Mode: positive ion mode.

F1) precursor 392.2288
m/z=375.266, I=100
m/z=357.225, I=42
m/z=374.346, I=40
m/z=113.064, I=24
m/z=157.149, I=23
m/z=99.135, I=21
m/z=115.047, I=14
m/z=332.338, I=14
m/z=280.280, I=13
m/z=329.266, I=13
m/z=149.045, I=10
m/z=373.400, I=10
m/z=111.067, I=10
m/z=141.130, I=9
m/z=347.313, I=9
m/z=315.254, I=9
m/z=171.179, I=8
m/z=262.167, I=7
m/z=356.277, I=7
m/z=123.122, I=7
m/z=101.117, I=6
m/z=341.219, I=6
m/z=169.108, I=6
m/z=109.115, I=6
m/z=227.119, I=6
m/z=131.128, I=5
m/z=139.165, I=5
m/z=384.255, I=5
Best ion formula, uncertain: C18H34NO8+. A better scan would help confirm this. Some main peaks are unassigned, so the spectrum may be mixed. tR 2.2 min.

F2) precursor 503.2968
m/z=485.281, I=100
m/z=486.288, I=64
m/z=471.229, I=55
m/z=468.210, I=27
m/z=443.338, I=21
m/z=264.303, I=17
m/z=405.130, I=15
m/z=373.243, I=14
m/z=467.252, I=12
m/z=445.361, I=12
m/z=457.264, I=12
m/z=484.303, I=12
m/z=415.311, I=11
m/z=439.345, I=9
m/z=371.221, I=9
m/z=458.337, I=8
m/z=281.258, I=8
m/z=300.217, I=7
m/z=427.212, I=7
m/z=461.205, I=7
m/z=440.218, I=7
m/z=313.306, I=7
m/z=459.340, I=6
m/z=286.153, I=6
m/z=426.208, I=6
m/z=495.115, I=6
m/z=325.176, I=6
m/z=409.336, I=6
Best ion formula, uncertain: C27H44NaO7+. tR 2.3 min.

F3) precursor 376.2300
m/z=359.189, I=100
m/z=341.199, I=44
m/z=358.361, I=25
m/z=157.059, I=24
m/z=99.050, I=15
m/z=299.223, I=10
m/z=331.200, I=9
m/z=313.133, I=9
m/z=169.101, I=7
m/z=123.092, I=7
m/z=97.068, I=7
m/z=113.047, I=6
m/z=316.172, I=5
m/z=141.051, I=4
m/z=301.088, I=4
Small ions: 169.101 C13H13+, 123.092 C7H11N2+. tR 2.3 min.

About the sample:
Acquired on: LTQ Velos ETD
Sample: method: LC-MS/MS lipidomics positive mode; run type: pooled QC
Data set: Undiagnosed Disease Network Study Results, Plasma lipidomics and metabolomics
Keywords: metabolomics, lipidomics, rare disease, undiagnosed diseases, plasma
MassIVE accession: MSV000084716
